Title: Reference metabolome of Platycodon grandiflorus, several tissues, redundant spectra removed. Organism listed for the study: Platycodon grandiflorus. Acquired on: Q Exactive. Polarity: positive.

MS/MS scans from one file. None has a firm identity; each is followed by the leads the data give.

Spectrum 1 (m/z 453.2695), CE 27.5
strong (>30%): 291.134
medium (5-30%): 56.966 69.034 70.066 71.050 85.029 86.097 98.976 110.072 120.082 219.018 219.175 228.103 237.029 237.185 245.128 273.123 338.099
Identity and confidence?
By mass alone: 120.082 C8H10N+, 110.072 C5H8N3+, 86.097 C5H12N+. No confident formula. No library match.

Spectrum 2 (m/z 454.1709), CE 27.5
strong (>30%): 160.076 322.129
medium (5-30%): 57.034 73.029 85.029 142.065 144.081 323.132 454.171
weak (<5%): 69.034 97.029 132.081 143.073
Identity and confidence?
Likely formula C21H27NO10 ([M+H]+, ion C21H28NO10+).
Peak assignments: 57.034: C3H5O+; 69.034: C4H5O+; 73.029: C3H5O2+; 85.029: C4H5O2+; 132.081: C9H10N+; 142.065: C10H8N+; 144.081: C10H10N+; 160.076: C10H10NO+; 322.129: C16H20NO6+ loss of C5H8O4; 454.171: precursor

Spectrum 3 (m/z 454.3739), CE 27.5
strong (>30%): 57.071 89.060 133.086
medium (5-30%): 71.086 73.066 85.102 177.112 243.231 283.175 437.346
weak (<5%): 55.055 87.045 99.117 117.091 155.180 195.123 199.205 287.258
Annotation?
Tentatively CCCCCCCCCCCOCCOCCOCCOCCOCCOCCO or a related isomer (C23H48O7, [M+NH4]+). Likely class: Organooxygen compounds.
Possible structures for C23H48O7 [M+NH4]+ (probability): CCCCCCCCCCCOCCOCCOCCOCCOCCOCCO (66%); something else (34%)
Peak assignments: 55.055: C4H7+; 57.071: C4H9+; 71.086: C5H11+; 73.066: C4H9O+; 85.102: C6H13+; 89.060: C4H9O2+; 99.117: C7H15+; 133.086: C6H13O3+; 155.180: C11H23+; 177.112: C8H17O4+; 199.205: C13H27O+; 243.231: C15H31O2+; 283.175: C12H27O7+ loss of C11H25N
